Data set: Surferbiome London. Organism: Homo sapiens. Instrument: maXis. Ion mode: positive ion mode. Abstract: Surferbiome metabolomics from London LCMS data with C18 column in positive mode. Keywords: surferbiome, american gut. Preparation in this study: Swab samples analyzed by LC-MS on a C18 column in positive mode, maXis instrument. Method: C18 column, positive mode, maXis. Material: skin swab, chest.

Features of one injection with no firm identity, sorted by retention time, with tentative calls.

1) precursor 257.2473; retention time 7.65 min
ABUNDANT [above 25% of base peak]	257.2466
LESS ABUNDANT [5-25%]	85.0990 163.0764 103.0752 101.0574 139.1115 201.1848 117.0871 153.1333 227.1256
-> The ion is C16H33O2+.

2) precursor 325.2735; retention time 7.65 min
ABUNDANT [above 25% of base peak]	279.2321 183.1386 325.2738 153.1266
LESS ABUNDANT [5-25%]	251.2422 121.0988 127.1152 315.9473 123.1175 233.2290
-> The ion is C20H37O3+.

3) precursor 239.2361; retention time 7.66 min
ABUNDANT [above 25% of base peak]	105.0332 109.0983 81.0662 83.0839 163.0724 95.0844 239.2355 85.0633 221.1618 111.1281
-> The ion is C16H31O+. This scan alone may not settle the call. Much of the strong signal is not assigned to this ion.

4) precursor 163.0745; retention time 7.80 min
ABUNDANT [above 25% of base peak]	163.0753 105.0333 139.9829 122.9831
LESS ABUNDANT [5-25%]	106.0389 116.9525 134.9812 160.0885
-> The ion is C10H11O2+. May be an in-source fragment.

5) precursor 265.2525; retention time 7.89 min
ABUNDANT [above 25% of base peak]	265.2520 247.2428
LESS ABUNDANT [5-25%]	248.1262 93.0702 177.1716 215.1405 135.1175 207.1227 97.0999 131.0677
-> Ion formula probably C18H33O+.

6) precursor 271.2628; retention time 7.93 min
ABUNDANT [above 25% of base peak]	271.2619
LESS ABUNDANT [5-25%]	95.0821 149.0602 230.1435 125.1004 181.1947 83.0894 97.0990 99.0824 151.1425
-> Ion formula probably C17H35O2+.

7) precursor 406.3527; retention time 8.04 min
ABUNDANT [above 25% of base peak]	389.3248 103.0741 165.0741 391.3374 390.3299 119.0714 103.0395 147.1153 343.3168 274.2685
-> Ion formula probably C22H48NO5+.

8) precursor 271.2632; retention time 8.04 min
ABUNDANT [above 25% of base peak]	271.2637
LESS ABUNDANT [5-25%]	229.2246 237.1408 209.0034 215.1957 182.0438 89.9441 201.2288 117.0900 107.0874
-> Likely formula C17H34O2 ([M+H]+, ion C17H35O2+). Much of the strong signal is not assigned to this ion.

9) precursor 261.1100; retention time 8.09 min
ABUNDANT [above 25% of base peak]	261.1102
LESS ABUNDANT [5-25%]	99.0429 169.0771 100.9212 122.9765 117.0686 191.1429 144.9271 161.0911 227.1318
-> The ion is C13H18NaO4+. This ion alone may not settle the call.

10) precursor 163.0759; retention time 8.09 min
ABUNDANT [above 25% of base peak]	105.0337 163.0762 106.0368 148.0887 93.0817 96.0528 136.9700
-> Ion formula probably C10H11O2+. May be an in-source fragment.

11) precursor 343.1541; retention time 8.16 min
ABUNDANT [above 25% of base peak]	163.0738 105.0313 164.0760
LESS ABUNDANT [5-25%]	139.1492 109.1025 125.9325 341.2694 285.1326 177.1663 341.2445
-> [M+H]+ of C20H22O5; probably Di(propylene glycol) dibenzoate, CC(COCC(C)OC(=O)c1ccccc1)OC(=O)c1ccccc1 or a near isomer. Much of the strong signal is not assigned to this ion.

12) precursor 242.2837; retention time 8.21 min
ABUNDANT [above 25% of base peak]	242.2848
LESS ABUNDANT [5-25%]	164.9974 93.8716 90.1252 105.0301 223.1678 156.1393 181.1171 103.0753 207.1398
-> Ion formula probably C16H36N+. This scan alone may not settle the call.

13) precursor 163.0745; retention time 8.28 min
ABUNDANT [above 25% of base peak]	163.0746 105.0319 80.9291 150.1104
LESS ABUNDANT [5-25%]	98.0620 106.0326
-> Ion formula probably C10H11O2+. This scan alone may not settle the call.

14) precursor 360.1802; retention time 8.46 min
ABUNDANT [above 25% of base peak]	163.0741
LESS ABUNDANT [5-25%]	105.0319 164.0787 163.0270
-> The ion is C20H26NO5+. This scan alone may not settle the call. Estimated probability 0.97.
Annotated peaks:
  163.0741 = C10H11O2+

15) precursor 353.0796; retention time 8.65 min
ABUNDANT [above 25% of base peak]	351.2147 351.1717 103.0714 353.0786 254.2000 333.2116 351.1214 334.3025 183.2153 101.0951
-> No annotation.

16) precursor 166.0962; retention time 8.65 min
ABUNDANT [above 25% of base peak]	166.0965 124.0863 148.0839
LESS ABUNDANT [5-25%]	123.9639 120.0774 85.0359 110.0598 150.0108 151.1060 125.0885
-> Mass differences fit H2O to 148.0839. Low-mass fragments fit 110.0598 C6H8NO+.

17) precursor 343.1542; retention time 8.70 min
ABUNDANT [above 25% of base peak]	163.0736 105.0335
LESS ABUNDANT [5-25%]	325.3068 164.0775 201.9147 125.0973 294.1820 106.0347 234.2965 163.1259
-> The ion is C20H23O5+. Much of the strong signal is not assigned to this ion.

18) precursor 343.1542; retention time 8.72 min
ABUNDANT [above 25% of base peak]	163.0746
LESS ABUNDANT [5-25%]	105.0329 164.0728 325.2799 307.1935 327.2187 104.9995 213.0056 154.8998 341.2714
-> [M+H]+ of C20H22O5; probably Di(propylene glycol) dibenzoate, CC(COCC(C)OC(=O)c1ccccc1)OC(=O)c1ccccc1 or a near isomer. Estimated probability 0.74.
Annotated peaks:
  105.0329 = C7H5O+
  163.0746 = C10H11O2+
Ranked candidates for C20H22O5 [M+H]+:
  Di(propylene glycol) dibenzoate, CC(COCC(C)OC(=O)c1ccccc1)OC(=O)c1ccccc1, p=43%
  3-(3-benzoyloxypropoxy)propyl benzoate, O=C(OCCCOCCCOC(=O)c1ccccc1)c1ccccc1, p=5%
  2-(2-benzoyloxypropoxy)propyl benzoate, CC(COC(=O)c1ccccc1)OCC(C)OC(=O)c1ccccc1, p=5%
  other, p=47%

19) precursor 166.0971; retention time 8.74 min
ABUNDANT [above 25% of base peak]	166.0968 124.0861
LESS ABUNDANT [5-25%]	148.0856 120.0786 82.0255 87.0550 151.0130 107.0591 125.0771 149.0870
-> Ion formula probably C8H12N3O+. This scan alone may not settle the call. Estimated probability 0.71.
Annotated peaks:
  87.0550 = C3H7N2O+
  107.0591 = C6H7N2+
  124.0861 = C6H10N3+
  148.0856 = C8H10N3+
  166.0968 = precursor

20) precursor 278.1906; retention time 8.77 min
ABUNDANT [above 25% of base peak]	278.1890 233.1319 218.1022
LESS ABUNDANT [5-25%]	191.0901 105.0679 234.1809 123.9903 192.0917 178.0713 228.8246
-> The ion is C20H24N+. Much of the strong signal is not assigned to this ion.

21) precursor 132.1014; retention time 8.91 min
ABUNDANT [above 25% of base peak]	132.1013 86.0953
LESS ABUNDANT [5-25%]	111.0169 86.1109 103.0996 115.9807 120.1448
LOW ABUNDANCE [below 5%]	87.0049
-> Ion formula probably C6H14NO2+. Estimated probability 0.63.
Annotated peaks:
  86.0953 = C5H12N+
  132.1013 = precursor
Ranked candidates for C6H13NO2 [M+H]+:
  Isoleucine, CCC(C)C(N)C(=O)O, p=30%
  Leucine, CC(C)CC(N)C(=O)O, p=4%
  other, p=66%

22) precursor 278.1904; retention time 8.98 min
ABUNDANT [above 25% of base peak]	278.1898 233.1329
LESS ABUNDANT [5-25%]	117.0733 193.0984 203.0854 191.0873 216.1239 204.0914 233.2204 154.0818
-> Ion formula probably C20H24N+.

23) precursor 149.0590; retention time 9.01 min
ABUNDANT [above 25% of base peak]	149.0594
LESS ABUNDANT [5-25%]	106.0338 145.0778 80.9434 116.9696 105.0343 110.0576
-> Ion formula probably C9H9O2+. This scan alone may not settle the call.

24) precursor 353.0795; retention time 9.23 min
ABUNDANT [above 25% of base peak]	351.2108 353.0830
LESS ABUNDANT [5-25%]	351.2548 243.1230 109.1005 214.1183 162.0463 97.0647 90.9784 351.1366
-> Low-mass fragments fit 109.1005 C8H13+, 97.0647 C6H9O+.

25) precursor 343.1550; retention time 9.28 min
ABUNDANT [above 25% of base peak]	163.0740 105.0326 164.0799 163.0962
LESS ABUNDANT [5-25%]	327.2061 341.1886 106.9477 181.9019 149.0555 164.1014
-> [M+H]+ of C20H22O5; probably Di(propylene glycol) dibenzoate, CC(COCC(C)OC(=O)c1ccccc1)OC(=O)c1ccccc1 or a near isomer. Much of the strong signal is not assigned to this ion.

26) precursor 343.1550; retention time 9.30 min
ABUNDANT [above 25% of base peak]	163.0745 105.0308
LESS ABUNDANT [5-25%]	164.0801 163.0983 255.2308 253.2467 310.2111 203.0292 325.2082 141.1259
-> [M+H]+ of C20H22O5; probably Di(propylene glycol) dibenzoate, CC(COCC(C)OC(=O)c1ccccc1)OC(=O)c1ccccc1 or a near isomer. Estimated probability 0.74.
Annotated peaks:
  141.1259 = C9H17O+
  163.0745 = C10H11O2+
Ranked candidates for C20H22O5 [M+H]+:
  Di(propylene glycol) dibenzoate, CC(COCC(C)OC(=O)c1ccccc1)OC(=O)c1ccccc1, p=45%
  2-(2-benzoyloxypropoxy)propyl benzoate, CC(COC(=O)c1ccccc1)OCC(C)OC(=O)c1ccccc1, p=8%
  3-(3-benzoyloxypropoxy)propyl benzoate, O=C(OCCCOCCCOC(=O)c1ccccc1)c1ccccc1, p=6%
  other, p=41%

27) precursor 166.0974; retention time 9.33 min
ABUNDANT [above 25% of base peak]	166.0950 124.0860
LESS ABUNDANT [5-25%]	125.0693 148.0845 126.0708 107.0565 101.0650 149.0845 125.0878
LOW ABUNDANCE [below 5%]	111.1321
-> Mass differences fit C2H2O to 124.0860. Low-mass fragments fit 124.0860 C6H10N3+. Formula candidates: C8H12N3O+ (25% of fragment height).

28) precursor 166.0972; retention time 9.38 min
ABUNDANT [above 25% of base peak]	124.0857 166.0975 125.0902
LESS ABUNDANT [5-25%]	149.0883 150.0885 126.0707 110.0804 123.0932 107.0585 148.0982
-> Ion formula probably C8H12N3O+. This scan alone may not settle the call.

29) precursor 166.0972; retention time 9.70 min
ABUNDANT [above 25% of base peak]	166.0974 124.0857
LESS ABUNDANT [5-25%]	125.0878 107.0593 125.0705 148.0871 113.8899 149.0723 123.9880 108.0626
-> The ion is C8H12N3O+. This scan alone may not settle the call. Estimated probability 0.97.
Annotated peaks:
  107.0593 = C6H7N2+
  124.0857 = C6H10N3+
  125.0705 = C6H9N2O+
  148.0871 = C8H10N3+
  166.0974 = precursor

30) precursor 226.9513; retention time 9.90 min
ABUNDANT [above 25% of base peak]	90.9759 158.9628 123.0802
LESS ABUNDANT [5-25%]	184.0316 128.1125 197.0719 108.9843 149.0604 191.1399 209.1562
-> Likely salt cluster ion: C3HO4F3Na3+. This scan alone may not settle the call. Estimated probability 0.95.
